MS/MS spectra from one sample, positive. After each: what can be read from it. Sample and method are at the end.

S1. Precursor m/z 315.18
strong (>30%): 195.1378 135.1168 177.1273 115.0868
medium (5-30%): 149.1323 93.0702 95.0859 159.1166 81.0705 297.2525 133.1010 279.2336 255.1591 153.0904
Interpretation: Small ions: 149.1323 C11H17+, 135.1168 C10H15+, 115.0868 C5H11N2O+. tR 5.1 min.

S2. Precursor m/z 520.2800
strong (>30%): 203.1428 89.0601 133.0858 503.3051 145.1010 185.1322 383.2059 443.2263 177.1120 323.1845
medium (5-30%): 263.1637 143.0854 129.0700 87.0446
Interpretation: Small ions: 145.1010 C11H13+, 143.0854 C11H11+, 89.0601 C4H9O2+. tR 5.2 min.

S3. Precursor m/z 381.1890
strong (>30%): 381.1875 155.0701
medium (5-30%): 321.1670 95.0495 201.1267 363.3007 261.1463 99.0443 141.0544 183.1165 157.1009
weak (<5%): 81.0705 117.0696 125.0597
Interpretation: Small ions: 157.1009 C12H13+, 99.0443 C5H7O2+, 95.0495 C6H7O+. tR 5.2 min.

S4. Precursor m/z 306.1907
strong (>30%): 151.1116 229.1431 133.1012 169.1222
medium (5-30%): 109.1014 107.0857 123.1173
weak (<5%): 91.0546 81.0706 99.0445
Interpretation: Small ions: 123.1173 C9H15+, 109.1014 C8H13+, 107.0857 C8H11+. tR 5.1 min.

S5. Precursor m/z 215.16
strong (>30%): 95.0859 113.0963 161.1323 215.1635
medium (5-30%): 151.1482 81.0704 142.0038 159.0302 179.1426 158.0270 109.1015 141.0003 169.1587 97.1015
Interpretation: Small ions: 95.0859 C7H11+, 81.0704 C6H9+. tR 5.2 min.

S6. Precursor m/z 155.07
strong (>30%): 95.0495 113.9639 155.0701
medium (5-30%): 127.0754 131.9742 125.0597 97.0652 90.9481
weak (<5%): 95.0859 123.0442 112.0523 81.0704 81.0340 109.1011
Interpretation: Small ions: 97.0652 C6H9O+, 95.0495 C6H7O+. tR 5.2 min.

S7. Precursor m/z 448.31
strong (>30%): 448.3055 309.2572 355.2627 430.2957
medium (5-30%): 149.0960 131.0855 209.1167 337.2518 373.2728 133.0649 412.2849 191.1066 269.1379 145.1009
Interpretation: Small ions: 145.1009 C11H13+, 131.0855 C10H11+. tR 5.1 min.

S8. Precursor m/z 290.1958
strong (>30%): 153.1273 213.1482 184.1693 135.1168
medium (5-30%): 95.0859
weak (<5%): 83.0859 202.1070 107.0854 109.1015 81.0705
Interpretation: Small ions: 95.0859 C7H11+. tR 5.2 min.

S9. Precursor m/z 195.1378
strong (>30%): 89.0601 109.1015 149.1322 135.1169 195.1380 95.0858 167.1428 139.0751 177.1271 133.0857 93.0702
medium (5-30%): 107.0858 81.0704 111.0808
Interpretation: Small ions: 149.1322 C11H17+, 109.1015 C8H13+, 89.0601 C4H9O2+. tR 5.2 min.

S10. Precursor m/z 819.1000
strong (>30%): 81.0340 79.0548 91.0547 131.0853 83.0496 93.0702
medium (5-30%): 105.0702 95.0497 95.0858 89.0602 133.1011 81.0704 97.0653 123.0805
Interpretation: Small ions: 91.0547 C7H7+, 81.0340 C5H5O+, 79.0548 C6H7+. tR 5.2 min.

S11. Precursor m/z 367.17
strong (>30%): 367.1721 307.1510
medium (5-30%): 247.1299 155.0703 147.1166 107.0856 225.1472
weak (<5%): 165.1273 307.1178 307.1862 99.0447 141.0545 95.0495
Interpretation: Small ions: 147.1166 C11H15+, 107.0856 C8H11+. tR 5.1 min.

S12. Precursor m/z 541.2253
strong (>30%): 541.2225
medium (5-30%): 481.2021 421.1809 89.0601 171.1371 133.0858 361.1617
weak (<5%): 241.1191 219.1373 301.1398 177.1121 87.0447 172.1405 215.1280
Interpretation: Small ions: 89.0601 C4H9O2+, 87.0447 C4H7O2+. tR 5.2 min.

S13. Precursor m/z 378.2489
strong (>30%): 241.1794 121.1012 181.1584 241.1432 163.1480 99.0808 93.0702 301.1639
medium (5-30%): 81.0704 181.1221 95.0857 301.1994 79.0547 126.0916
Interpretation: Small ions: 163.1480 C12H19+, 121.1012 C9H13+, 99.0808 C6H11O+. tR 5.2 min.

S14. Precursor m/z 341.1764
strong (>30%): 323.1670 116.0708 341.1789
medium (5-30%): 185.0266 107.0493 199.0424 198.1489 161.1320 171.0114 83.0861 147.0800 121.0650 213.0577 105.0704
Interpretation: Small ions: 161.1320 C12H17+, 116.0708 C5H10NO2+, 83.0861 C6H11+. tR 5.2 min.

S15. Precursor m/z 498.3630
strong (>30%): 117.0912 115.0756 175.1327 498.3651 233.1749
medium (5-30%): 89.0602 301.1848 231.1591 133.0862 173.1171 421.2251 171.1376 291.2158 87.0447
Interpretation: Small ions: 89.0602 C4H9O2+, 87.0447 C4H7O2+. tR 5.1 min.

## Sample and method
Organism or sample type: Homo sapiens
MS platform: Q Exactive
This injection: method: Q Exactive; material: feces
Data set: AMG SeedGrant
Repository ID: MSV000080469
